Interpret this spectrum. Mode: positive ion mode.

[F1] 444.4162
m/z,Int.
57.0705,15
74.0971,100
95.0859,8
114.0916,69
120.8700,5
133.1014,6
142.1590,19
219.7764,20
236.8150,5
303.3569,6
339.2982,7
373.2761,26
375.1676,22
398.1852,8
Candidate ion formulas, none certain: C25H54N3O3+ 0.13. Low-mass fragments fit 133.1014 C10H13+, 114.0916 C6H12NO+, 95.0859 C7H11+, 74.0971 C4H12N+, 57.0705 C4H9+. It comes off at 9.7 min.

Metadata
Source given for the study: environmental samples
Instrument: Q Exactive HF
Preparation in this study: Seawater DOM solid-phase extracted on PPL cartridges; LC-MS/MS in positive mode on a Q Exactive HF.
Extract: PPL solid-phase extraction
Setting: incubation experiment E1
Method: LC-MS/MS positive mode, Q Exactive HF
Material: seawater dissolved organic matter
Dataset: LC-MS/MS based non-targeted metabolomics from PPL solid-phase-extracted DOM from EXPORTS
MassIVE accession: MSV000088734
